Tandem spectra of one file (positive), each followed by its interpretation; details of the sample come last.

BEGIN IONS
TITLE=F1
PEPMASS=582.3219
582.3229 100 C26H44N7O8+ (precursor)
129.1036 22 C6H13N2O+
215.1361 15
376.1684 10
240.1358 6
343.2310 4
351.1613 4 C11H23N6O7+
368.1873 3 C11H26N7O7+
352.1526 2 C16H22N3O6+
377.1750 2
188.0703 2 C11H10NO2+
465.2422 2
375.1716 2
240.0893 2 C12H10N5O+
217.0889 2
245.0769 2
359.1519 2
254.1401 2
358.1756 2
241.1284 2
195.1105 2
199.0740 2
369.1947 2
205.1004 1 C16H13+
377.1418 1
567.2599 1
379.1533 1
216.1311 1
223.0742 1
312.1660 1
380.1995 1
380.1762 1 C13H26N5O8+
562.2916 1
169.1346 1 C9H17N2O+
194.1231 1 C5H16N5O3+
536.3129 1 C25H42N7O6+ loss of CH2O2
END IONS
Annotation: Ion C26H44N7O8+, likely [M+H]+ of C26H43N7O8; structure open. Eluted at 1.1 min.
Possible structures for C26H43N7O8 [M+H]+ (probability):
CC(C)C(NC(=O)C1CCCN1C(=O)C(CCCCN)NC(=O)C(CCC(N)=O)NC(=O)C1CCC(=O)N1)C(=O)O (in silico) 0.15
none of these 0.85

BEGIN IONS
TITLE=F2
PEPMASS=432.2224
205.0961 100 C11H13N2O2+
188.0696 80 C11H10NO2+
206.0992 12
189.0732 9
228.1334 4 C10H18N3O3+
146.0595 4
211.1077 4
END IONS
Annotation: [M+H]+ of C21H29N5O5; a weak lead is CC(C)CC(NC(=O)C(N)CC(N)=O)C(=O)NC(Cc1c[nH]c2ccccc12)C(=O)O or something close to it. Class: Polypeptides. Eluted at 1.1 min.
Possible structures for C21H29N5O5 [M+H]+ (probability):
CC(C)CC(NC(=O)C(N)CC(N)=O)C(=O)NC(Cc1c[nH]c2ccccc12)C(=O)O 0.23
CCC(C)C(NC(=O)C(N)CC(N)=O)C(=O)NC(Cc1c[nH]c2ccccc12)C(=O)O 0.07
none of these 0.70

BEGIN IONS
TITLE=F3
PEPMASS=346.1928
229.1186 100 C10H17N2O4+
201.1217 85 C9H17N2O3+
233.0957 71
118.0847 64 C5H12NO2+
183.1121 56 C9H15N2O2+
116.0708 56 C5H10NO2+
346.1931 53 C15H28N3O6+ (precursor)
328.1897 31 C15H26N3O5+ loss of H2O
205.1000 30
344.1760 27
86.0981 24 C5H12N+
157.0953 20 C7H13N2O2+
211.1079 17 C10H15N2O3+
215.1358 16
187.1441 15 C9H19N2O2+
110.0672 15
199.1091 14 C9H15N2O3+
217.0775 14
262.1343 14
244.1313 12 C10H18N3O4+
329.1786 12
202.1267 12
175.1007 11
133.0584 11
247.1268 11 C10H19N2O5+ loss of C5H9NO
217.1017 10
201.0864 9 C8H13N2O4+
245.1181 9
227.0966 9
129.1009 9 C6H13N2O+
230.1241 8
185.0573 8
130.0911 8
158.0696 8 C9H8N3+
310.1726 8 C15H24N3O4+ loss of 2 H2O
326.1602 8
END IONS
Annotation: [M+H]+ of C15H27N3O6; a weak lead is Glu-Val-Val, CC(C)C(NC(=O)C(NC(=O)C(N)CCC(=O)O)C(C)C)C(=O)O or something close to it. Eluted at 1.2 min.
Possible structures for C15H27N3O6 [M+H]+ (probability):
Glu-Val-Val, CC(C)C(NC(=O)C(NC(=O)C(N)CCC(=O)O)C(C)C)C(=O)O 0.36
none of these 0.64

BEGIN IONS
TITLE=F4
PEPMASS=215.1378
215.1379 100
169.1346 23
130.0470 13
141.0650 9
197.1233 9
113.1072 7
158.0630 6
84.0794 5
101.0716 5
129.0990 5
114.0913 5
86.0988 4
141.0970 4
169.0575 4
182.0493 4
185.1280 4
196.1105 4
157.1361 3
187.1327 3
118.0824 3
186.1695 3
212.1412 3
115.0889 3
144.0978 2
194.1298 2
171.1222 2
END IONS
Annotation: Ion C10H19N2O3+, likely [M+H]+ of C10H18N2O3; structure open. Eluted at 1.1 min.

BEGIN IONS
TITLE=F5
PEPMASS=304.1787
304.1753 100 C15H22N5O2+ (precursor)
245.1273 42 C14H17N2O2+ loss of CH5N3
213.1577 22
187.1061 13
287.1543 9
217.1330 8 C13H17N2O+ loss of C2H5N3O
185.1622 8
246.1273 7
188.0685 6
302.2043 6
205.0942 5
200.1062 4 C13H14NO+
214.1589 4
189.1246 4
244.1653 4
215.1351 4
159.1117 3 C7H15N2O2+
129.0995 3
186.1712 3
227.1107 2
233.1496 2
175.0915 2
218.1371 2
98.0603 2 C5H8NO+
288.1560 2
132.1016 2 C6H14NO2+
110.0760 2
147.0752 2
173.0889 2
158.0575 2
199.1740 1
286.1572 1
257.1657 1
116.0673 1
125.8644 1
155.0272 1
END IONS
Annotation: [M+H]+ of C15H21N5O2; a weak lead is N=C(N)NCCCC1NC(=O)C(Cc2ccccc2)NC1=O or something close to it. Eluted at 1.1 min.
Possible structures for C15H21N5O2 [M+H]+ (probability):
N=C(N)NCCCC1NC(=O)C(Cc2ccccc2)NC1=O 0.62
none of these 0.38

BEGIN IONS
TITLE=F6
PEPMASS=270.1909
270.1904 100 C12H24N5O2+ (precursor)
211.1424 31
183.1487 8 C10H19N2O+ loss of C2H5N3O
212.1448 5
253.1634 4 C12H21N4O2+ loss of NH3
210.1602 2 C11H20N3O+ loss of CH4N2O
184.1527 1
END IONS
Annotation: [M+H]+ of C12H23N5O2; a weak lead is cyclo(L-Leu-Arg), CC(C)CC1NC(=O)C(CCCNC(=N)N)NC1=O or something close to it. Class: Carboxylic acids and derivatives. Eluted at 1.0 min.
Possible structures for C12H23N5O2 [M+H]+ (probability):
cyclo(L-Leu-Arg), CC(C)CC1NC(=O)C(CCCNC(=N)N)NC1=O 0.36
CCC(C)C1NC(=O)C(CCCNC(=N)N)NC1=O (in silico) 0.08
none of these 0.56

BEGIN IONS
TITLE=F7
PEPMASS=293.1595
293.1604 100
219.1600 21 C12H19N4+ loss of C2H2O3
247.1540 19 C13H19N4O+ loss of CH2O2
221.1735 7 C12H21N4+ loss of C2O3
166.0870 6 C9H12NO2+
275.1494 6 C14H19N4O2+ loss of H2O
139.1248 5
265.1584 4
277.1205 4
137.1064 3 C8H13N2+
248.1552 3
247.1065 3 C13H15N2O3+ loss of CH6N2
283.1494 2
231.1105 2 C13H15N2O2+ loss of CH6N2O
134.0742 2
220.1617 2
173.1247 2
129.1033 2 C6H13N2O+
215.1463 2
120.0776 2 C3H10N3O2+
291.1541 2
249.1605 2
276.1385 1
157.1300 1
136.0900 1
247.0813 1
132.0662 1 C5H10NO3+
183.1088 1
204.1508 1 C12H18N3+ loss of C2H3NO3
102.0529 1
158.0502 1
229.1635 1
240.0541 1
231.1669 1
84.0822 1 C5H10N+
86.0964 1 C5H12N+
END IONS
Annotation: Ion formula probably C14H21N4O3+. Eluted at 1.2 min.

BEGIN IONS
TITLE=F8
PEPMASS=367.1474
349.1361 100 C17H21N2O6+ loss of H2O
188.0686 41 C11H10NO2+
229.0952 39 C13H13N2O2+
367.1466 38 C17H23N2O7+ (precursor)
350.1427 21
205.1024 15 C16H13+
230.0880 14
332.1066 13
223.1552 11
168.0741 11
251.1489 11
206.1003 10 C8H16NO5+
331.1243 9
110.0668 9
205.0836 8
252.1156 8
157.0806 7
333.1227 7
249.1279 7
276.1214 7 C15H18NO4+ loss of C2H5NO3
224.1580 7
218.0578 6 C15H8NO+
146.0554 6
251.1008 6 C12H15N2O4+
217.0987 5 C12H13N2O2+
258.1068 5
365.2084 5
219.1083 5
351.1322 5
235.1009 5
364.1985 5
351.1747 5
253.1075 5 C13H17O5+
186.0860 5
89.0722 4 C3H9N2O+
173.1204 4
END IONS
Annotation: Ion C17H23N2O7+, likely [M+H]+ of C17H22N2O7; structure open. This scan alone may not settle the call. Eluted at 1.2 min.

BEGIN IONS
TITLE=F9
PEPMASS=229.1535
229.1530 100 C11H21N2O3+ (precursor)
211.1075 54
116.0707 46 C5H10NO2+
86.0963 11 C5H12N+
183.1117 7 C9H15N2O2+ loss of C2H6O
141.1029 6 C7H13N2O+ loss of C4H8O2
169.0963 6 C8H13N2O2+ loss of C3H8O
212.1122 3
END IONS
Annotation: The ion is C11H21N2O3+. Possibly formed in the source. Eluted at 1.1 min.

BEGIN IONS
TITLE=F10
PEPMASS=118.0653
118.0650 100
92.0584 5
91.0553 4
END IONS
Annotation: The ion is C8H8N+. This scan alone may not settle the call. Eluted at 1.2 min.

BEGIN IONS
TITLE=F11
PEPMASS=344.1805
344.1809 100 C15H26N3O6+ (precursor)
229.1165 68 C10H17N2O4+
116.0707 54 C5H10NO2+
227.1009 34 C10H15N2O4+
201.1227 26 C9H17N2O3+
199.1066 17 C9H15N2O3+
187.1074 12 C8H15N2O3+
230.1143 12 C9H16N3O4+
213.1565 7
226.1175 7 C10H16N3O3+
183.1127 6 C9H15N2O2+
228.1027 6
326.1670 6 C15H24N3O5+ loss of H2O
118.0839 4
245.1136 4 C10H17N2O5+ loss of C5H9NO
211.1067 3 C10H15N2O3+
129.1031 3 C6H13N2O+
117.0732 3
102.0564 3 C4H8NO2+
228.1292 3
231.1172 3
328.1807 3
215.1385 3 C10H19N2O3+
342.2077 3
200.1078 3
211.1447 3
84.0825 2
262.1404 2
246.1481 2
86.0968 2
247.1301 2
327.1644 2
END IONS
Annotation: [M+H]+ of C15H25N3O6; a weak lead is Val-Glu-Pro, CC(C)C(N)C(=O)NC(CCC(=O)O)C(=O)N1CCCC1C(=O)O or something close to it. Class: Carboxylic acids and derivatives. Eluted at 0.8 min.
Possible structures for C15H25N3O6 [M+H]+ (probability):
Val-Glu-Pro, CC(C)C(N)C(=O)NC(CCC(=O)O)C(=O)N1CCCC1C(=O)O 0.59
Glu-Val-Pro, CC(C)C(NC(=O)C(N)CCC(=O)O)C(=O)N1CCCC1C(=O)O 0.07
none of these 0.34

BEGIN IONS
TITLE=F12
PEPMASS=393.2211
393.2233 100 C17H33N2O8+ (precursor)
309.1807 78 C16H25N2O4+ loss of CH8O4
357.1999 70 C17H29N2O6+ loss of 2 H2O
375.2115 56 C17H31N2O7+ loss of H2O
391.2350 36
230.1373 21 C11H20NO4+
231.1682 17 C11H23N2O3+
244.1715 17 C16H22NO+
205.0980 16 C11H13N2O2+
188.0724 15 C11H10NO2+
358.2039 12
310.1801 9
339.1940 8 C17H27N2O5+ loss of 3 H2O
212.1288 8 C11H18NO3+
245.1387 7 C12H21O5+
357.1309 7
245.1146 6
164.1062 6 C10H14NO+
309.1282 6 C11H21N2O8+ loss of C6H12
376.2152 6
194.1166 6 C11H16NO2+
217.1267 6
244.1300 6
196.0993 5
231.1404 5
311.1977 5 C16H27N2O4+ loss of CH6O4
376.2002 5 C17H30NO8+ loss of NH3
186.1154 5
275.1595 4 C12H23N2O5+
377.2111 4
226.1107 4
248.1500 4 C11H22NO5+
263.1750 4 C15H23N2O2+
288.1357 4
373.1311 3
161.0761 3
END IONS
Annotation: Ion formula probably C17H33N2O8+. Eluted at 1.1 min.

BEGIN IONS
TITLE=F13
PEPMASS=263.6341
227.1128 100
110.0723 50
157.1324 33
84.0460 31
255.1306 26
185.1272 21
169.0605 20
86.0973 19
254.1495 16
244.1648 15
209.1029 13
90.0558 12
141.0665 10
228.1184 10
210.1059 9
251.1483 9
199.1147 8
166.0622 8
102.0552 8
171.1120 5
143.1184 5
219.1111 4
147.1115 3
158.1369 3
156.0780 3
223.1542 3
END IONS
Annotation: Unassigned. Eluted at 0.9 min.

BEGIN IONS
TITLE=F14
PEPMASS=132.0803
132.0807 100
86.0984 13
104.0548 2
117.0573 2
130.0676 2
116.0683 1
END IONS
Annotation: The ion is C9H10N+. This scan alone may not settle the call. Eluted at 1.2 min.

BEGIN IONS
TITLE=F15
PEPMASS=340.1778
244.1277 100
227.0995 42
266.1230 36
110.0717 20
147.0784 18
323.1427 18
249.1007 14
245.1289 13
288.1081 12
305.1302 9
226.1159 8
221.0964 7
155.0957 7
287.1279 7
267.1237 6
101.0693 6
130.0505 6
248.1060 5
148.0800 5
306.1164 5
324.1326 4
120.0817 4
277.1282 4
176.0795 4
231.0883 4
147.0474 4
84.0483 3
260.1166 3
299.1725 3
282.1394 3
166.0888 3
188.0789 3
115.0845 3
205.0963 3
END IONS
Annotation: Ion formula probably C18H22N5O2+. This scan alone may not settle the call. Much of the strong signal is not assigned to this ion. Eluted at 1.2 min.

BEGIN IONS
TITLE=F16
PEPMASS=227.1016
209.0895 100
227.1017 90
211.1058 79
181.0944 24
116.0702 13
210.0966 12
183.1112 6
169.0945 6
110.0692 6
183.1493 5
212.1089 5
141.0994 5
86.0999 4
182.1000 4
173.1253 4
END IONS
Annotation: Ion formula probably C10H15N2O4+. Possibly formed in the source. Eluted at 0.9 min.

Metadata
Organism or sample type: Staphylococcus warneri
Mass spectrometer: maXis
Preparation in this study: Cultures in Tryptic Soy Broth, freeze-thawed to lyse cells, supernatant cleaned with Phree phospholipid removal plate using methanol, dried, resuspended in methanol with internal standard; LC-MS/MS on maXis qTOF.
Run details: material: bacterial culture supernatant extract; setting: healthy human skin isolate; medium: Tryptic Soy Broth; extract: methanol
Data set: Staphylococcus healthy skin isolates
Accession: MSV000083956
